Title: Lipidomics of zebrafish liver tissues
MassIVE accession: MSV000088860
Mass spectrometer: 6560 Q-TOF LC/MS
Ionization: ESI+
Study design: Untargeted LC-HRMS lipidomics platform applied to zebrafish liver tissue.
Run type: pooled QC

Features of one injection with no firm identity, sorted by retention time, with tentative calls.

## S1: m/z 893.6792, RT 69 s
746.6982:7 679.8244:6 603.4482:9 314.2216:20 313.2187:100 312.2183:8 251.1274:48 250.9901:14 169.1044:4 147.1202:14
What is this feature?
Best ion formula, uncertain: C51H94N2O8P+.

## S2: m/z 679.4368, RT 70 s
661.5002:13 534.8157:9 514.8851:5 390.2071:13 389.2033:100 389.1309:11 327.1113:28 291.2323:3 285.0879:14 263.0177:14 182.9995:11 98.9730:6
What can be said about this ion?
Best ion formula, uncertain: C38H64O8P+. This scan alone may not settle the call.

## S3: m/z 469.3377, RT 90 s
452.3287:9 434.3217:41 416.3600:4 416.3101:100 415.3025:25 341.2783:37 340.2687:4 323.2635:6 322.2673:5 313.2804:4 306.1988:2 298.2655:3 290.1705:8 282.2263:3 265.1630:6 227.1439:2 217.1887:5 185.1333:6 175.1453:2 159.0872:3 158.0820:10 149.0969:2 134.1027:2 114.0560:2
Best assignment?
Losses from the precursor: 3 H2O to 415.3025. By mass alone: 158.0820 C7H12NO3+.

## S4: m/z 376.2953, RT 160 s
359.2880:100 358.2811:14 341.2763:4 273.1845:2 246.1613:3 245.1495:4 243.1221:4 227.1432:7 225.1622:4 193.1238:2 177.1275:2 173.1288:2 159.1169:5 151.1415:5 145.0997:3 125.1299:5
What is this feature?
Losses from the precursor: H2O to 358.2811.

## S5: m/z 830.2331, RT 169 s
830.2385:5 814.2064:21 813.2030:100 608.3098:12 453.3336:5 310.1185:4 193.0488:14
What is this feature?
[M+NH4]+ of C42H36O17; best candidate, uncertain: O=C1OCCOCCOC(=O)c2ccc(cc2)C(=O)OCCOC(=O)c2ccc(cc2)C(=O)OCCOC(=O)c2ccc(cc2)C(=O)OCCOC(=O)c2ccc1cc2.
Assigned peaks: 813.2030 C42H37O17+ (NH3 lost); 193.0488 C10H9O4+
Possible structures for C42H36O17 [M+NH4]+ (probability): O=C1OCCOCCOC(=O)c2ccc(cc2)C(=O)OCCOC(=O)c2ccc(cc2)C(=O)OCCOC(=O)c2ccc(cc2)C(=O)OCCOC(=O)c2ccc1cc2 0.53; not listed 0.47

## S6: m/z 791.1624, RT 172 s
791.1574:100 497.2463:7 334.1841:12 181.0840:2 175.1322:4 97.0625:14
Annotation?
Best ion formula, uncertain: C40H32NaO16+. Another ion of the same compound would help confirm this.

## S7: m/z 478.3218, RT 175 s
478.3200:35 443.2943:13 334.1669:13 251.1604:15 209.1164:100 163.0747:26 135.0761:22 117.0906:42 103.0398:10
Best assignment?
[M+NH4]+ of C27H40O6; best candidate, uncertain: CC(C)OCC(O)COc1ccc(C(C)(C)c2ccc(OCC(O)COC(C)C)cc2)cc1. This scan alone may not settle the call.
Assigned peaks: 478.3200 precursor; 209.1164 C12H17O3+; 163.0747 C10H11O2+; 117.0906 C6H13O2+; 103.0398 C4H7O3+
Possible structures for C27H40O6 [M+NH4]+ (probability): CC(C)OCC(O)COc1ccc(C(C)(C)c2ccc(OCC(O)COC(C)C)cc2)cc1 0.52; not listed 0.48

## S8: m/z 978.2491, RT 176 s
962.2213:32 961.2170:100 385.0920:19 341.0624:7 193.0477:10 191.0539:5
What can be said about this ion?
[M+NH4]+ of C50H40O20, probably O=C1OCCOC(=O)c2ccc(cc2)C(=O)OCCOC(=O)c2ccc(cc2)C(=O)OCCOC(=O)c2ccc(cc2)C(=O)OCCOC(=O)c2ccc(cc2)C(=O)OCCOC(=O)c2ccc1cc2.
Assigned peaks: 961.2170 C50H41O20+ (NH3 lost); 385.0920 C20H17O8+; 191.0539 C7H11O6+
Possible structures for C50H40O20 [M+NH4]+ (probability): O=C1OCCOC(=O)c2ccc(cc2)C(=O)OCCOC(=O)c2ccc(cc2)C(=O)OCCOC(=O)c2ccc(cc2)C(=O)OCCOC(=O)c2ccc(cc2)C(=O)OCCOC(=O)c2ccc1cc2 0.79; not listed 0.21

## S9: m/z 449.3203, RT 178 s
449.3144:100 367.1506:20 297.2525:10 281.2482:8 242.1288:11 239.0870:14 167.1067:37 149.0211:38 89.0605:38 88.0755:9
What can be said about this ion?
By mass alone: 89.0605 C4H9O2+, 88.0755 C4H10NO+.

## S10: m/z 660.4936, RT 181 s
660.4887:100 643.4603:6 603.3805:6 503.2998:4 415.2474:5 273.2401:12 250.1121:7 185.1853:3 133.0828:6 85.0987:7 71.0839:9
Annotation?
Best ion formula, uncertain: C32H70NO12+. This scan alone may not settle the call.

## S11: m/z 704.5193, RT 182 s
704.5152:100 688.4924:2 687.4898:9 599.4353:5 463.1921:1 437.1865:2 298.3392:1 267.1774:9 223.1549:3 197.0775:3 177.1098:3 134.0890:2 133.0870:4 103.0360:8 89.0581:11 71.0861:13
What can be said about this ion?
Best ion formula, uncertain: C34H74NO13+. This scan alone may not settle the call.

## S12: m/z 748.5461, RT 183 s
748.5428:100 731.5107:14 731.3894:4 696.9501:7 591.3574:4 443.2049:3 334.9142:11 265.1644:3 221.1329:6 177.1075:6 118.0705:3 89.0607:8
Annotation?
Best ion formula, uncertain: C36H78NO14+. This scan alone may not settle the call.

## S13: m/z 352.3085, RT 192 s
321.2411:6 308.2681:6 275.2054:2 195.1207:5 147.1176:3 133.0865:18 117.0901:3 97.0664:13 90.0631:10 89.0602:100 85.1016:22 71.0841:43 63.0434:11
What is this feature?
Tentatively 2-[2-[2-(2-decoxyethoxy)ethoxy]ethoxy]ethanol, CCCCCCCCCCOCCOCCOCCOCCO or a related isomer (C18H38O5, [M+NH4]+).
Assigned peaks: 85.1016 C6H13+; 63.0434 C2H7O2+
Possible structures for C18H38O5 [M+NH4]+ (probability): 2-[2-[2-(2-decoxyethoxy)ethoxy]ethoxy]ethanol, CCCCCCCCCCOCCOCCOCCOCCO 0.33; 2-[2-[2-[2-(8-methylnonoxy)ethoxy]ethoxy]ethoxy]ethanol, CC(C)CCCCCCCOCCOCCOCCOCCO 0.08; not listed 0.59

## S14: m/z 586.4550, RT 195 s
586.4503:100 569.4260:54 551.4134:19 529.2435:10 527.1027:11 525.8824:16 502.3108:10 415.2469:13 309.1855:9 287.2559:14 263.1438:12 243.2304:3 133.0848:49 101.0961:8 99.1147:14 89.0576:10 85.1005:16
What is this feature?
Tentatively CCCCCCCCCCCOCCOCCOCCOCCOCCOCCOCCOCCOCCO or a related isomer (C29H60O10, [M+NH4]+). This scan alone may not settle the call.
Assigned peaks: 586.4503 precursor; 569.4260 C29H61O10+ (NH3 lost); 551.4134 C29H59O9+ (H2O + NH3 lost); 287.2559 C17H35O3+; 243.2304 C15H31O2+; 133.0848 C6H13O3+; 101.0961 C6H13O+; 85.1005 C6H13+
Possible structures for C29H60O10 [M+NH4]+ (probability): CCCCCCCCCCCOCCOCCOCCOCCOCCOCCOCCOCCOCCO 0.50; CCCCCCOCCOCCOCCOCCOCCOCCOCCOCCOCCOCCCCC 0.03; not listed 0.47

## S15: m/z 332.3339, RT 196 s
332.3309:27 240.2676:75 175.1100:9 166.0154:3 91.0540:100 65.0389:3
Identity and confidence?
Tentatively Benzyl-dimethyl-tetradecylammonium, CCCCCCCCCCCCCC[N+](C)(C)Cc1ccccc1 or a related isomer (C23H42N, [M]+).
Assigned peaks: 332.3309 precursor; 240.2676 C16H34N+ (C7H8 lost); 91.0540 C7H7+
Possible structures for C23H42N [M]+ (probability): Benzyl-dimethyl-tetradecylammonium, CCCCCCCCCCCCCC[N+](C)(C)Cc1ccccc1 0.66; not listed 0.34

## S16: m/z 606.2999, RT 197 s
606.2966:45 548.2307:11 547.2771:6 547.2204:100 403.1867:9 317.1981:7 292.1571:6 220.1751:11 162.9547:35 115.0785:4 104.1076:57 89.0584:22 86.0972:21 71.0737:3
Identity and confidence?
A weak lead: LPC 22:6, C30H50NO7P, [M+K]+. Another ion of the same compound would help confirm this.
Assigned peaks: 606.2966 precursor; 548.2307 C27H42KO7P+•; 547.2204 C27H41KO7P+ (C3H9N lost); 162.9547 C2H5KO4P+; 104.1076 C5H14NO+; 86.0972 C5H12N+

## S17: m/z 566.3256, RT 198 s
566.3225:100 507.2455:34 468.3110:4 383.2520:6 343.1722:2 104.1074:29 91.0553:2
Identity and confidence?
Likely the lipid LPC 20:4 (C28H50NO7P, [M+Na]+).
Assigned peaks: 566.3225 precursor; 507.2455 C25H41NaO7P+ (C3H9N lost); 104.1074 C5H14NO+

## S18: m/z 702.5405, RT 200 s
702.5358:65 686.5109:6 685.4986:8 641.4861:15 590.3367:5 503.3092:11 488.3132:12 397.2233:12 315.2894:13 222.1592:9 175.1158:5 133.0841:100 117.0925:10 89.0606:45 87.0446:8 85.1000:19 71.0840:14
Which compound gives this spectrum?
Best ion formula, uncertain: C35H76NO12+. This scan alone may not settle the call.

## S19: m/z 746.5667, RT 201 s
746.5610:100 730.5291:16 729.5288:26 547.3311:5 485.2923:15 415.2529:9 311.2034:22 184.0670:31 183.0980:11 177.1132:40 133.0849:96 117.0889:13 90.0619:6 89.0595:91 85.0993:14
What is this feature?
C37H80NO13+; most likely C37H76O13 as [M+NH4]+. No structure assigned. This scan alone may not settle the call.
Assigned peaks: 746.5610 precursor; 730.5291 C36H76NO13+ (CH4 lost); 547.3311 C24H51O13+; 415.2529 C18H39O10+; 133.0849 C6H13O3+; 89.0595 C4H9O2+
Possible structures for C37H76O13 [M+NH4]+ (probability): CCCCCCCCCCCCCOCCOCCOCCOCCOCCOCCOCCOCCOCCOCCOCCOCCO 0.27; CC(C)CCCCCCCCCCOCCOCCOCCOCCOCCOCCOCCOCCOCCOCCOCCOCCO 0.05; not listed 0.68
